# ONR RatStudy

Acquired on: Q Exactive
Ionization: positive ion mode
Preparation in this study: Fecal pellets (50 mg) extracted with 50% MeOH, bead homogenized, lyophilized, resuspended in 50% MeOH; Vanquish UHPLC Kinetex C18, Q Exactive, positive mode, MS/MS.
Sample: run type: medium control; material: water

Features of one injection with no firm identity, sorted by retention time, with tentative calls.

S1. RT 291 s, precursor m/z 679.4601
(64.9858, 5.0); (124.8317, 5.1); (135.0806, 100.0) "C9H11O+"; (136.0841, 7.6); (209.1175, 54.2) "C12H17O3+"; (212.0581, 6.3); (336.9538, 5.6); (493.2592, 20.5); (679.4594, 40.1) "C33H68NaO12+ precursor"
Interpretation: Likely PPG (11), CC(O)COC(C)COC(C)COC(C)COC(C)COC(C)COC(C)COC(C)COC(C)COC(C)COC(C)CO (C33H68O12, [M+Na]+). This ion alone may not settle the call.

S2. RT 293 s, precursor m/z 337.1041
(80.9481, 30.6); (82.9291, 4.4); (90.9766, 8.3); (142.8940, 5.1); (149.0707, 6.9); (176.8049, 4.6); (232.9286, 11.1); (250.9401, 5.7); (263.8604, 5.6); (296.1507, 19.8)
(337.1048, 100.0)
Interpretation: Best ion formula, uncertain: C18H18NaO5+. This ion alone may not settle the call.

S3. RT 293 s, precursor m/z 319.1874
(55.0548, 24.0) "C4H7+"; (56.0500, 41.0) "C3H6N+"; (56.0627, 10.0); (80.9481, 21.8); (83.0492, 32.1) "C5H7O+"; (84.0446, 91.3) "C4H6NO+"; (86.0603, 28.1) "C4H8NO+"; (107.0855, 25.4) "C8H11+"; (122.1090, 36.4); (123.1169, 100.0) "C9H15+"
(124.1206, 8.9); (125.0963, 50.7) "C8H13O+"; (170.1175, 24.8) "C9H16NO2+"; (279.0980, 9.3)
Interpretation: C14H27N2O6+; most likely C14H23NO6 as [M+NH4]+. No structure assigned. This ion alone may not settle the call.

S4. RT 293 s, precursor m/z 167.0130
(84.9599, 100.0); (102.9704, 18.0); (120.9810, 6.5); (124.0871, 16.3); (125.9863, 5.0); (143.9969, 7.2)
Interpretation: Probably not a sample metabolite as such: calcium adduct ion, CaC5H7N2O2+.

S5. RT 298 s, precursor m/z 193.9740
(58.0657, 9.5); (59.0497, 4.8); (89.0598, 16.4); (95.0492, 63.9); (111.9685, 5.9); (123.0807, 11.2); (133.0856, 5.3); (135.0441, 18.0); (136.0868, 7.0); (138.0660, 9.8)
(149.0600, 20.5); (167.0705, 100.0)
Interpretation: Not annotated.

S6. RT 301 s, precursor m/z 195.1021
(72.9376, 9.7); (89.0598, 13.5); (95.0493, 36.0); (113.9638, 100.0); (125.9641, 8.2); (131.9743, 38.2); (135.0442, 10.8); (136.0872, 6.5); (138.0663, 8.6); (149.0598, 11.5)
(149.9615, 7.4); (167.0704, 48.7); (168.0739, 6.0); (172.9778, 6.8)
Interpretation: C11H15O3+; most likely C11H14O3 as [M+H]+. No structure assigned.

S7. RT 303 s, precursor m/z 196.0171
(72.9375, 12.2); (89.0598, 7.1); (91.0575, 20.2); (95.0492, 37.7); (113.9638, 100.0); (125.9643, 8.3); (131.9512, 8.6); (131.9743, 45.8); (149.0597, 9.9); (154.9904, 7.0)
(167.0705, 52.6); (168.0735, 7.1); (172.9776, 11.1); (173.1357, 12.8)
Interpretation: Probably not a sample metabolite as such: iron adduct ion, FeC6H10N3O+.

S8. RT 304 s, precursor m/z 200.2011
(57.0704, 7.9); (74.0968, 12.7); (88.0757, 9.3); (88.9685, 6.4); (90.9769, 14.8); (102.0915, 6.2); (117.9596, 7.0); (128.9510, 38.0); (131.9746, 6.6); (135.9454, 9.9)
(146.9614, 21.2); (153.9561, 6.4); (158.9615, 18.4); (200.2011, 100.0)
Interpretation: C12H26NO+; most likely C12H25NO as [M+H]+. No structure assigned.
